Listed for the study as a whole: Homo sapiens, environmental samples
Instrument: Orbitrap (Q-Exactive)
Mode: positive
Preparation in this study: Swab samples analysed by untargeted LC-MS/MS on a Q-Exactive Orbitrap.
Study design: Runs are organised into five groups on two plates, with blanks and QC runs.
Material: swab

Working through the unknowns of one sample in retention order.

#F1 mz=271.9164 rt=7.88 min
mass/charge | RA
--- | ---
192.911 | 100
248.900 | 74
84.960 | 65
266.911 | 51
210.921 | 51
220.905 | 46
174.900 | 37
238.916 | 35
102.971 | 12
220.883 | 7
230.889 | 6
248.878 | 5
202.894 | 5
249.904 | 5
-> Likely inorganic or metal-containing ion. Estimated probability 0.80.

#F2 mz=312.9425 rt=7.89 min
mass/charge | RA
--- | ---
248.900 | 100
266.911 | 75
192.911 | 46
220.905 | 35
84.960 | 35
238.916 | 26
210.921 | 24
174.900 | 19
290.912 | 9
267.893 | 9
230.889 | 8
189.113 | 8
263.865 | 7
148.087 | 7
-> Likely inorganic or metal-containing ion. Estimated probability 0.80.

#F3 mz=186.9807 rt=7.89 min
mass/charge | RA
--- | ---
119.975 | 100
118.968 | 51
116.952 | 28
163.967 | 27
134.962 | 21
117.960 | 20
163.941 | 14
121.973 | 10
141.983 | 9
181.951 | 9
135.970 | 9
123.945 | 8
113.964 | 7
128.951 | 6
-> Likely inorganic or metal-containing ion. Estimated probability 0.80.

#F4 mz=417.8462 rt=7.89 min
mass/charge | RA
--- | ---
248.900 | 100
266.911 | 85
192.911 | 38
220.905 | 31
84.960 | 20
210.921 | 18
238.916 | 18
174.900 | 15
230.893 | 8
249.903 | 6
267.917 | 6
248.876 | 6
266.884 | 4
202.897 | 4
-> Likely inorganic or metal-containing ion. Estimated probability 0.80.

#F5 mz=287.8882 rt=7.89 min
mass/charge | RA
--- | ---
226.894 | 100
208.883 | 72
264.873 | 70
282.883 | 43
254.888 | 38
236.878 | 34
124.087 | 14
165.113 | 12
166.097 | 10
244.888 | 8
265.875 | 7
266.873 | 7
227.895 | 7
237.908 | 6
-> Likely inorganic or metal-containing ion. Estimated probability 0.80.

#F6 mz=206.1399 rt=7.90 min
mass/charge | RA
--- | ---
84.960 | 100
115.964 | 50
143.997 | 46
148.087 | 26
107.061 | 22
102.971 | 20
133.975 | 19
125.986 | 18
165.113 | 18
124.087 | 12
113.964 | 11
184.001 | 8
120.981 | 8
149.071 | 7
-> The ion is C10H16N5+. This scan alone may not settle the call. Some main peaks are unassigned, so the spectrum may be mixed.

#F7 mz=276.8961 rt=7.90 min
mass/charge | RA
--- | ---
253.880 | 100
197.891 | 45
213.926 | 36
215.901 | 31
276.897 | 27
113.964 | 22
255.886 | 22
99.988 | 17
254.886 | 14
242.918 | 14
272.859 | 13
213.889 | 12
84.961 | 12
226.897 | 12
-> Likely inorganic or metal-containing ion. Estimated probability 0.80.

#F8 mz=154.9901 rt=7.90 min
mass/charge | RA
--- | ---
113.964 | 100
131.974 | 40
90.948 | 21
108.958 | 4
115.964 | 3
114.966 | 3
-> Likely inorganic or metal-containing ion. Estimated probability 0.80.
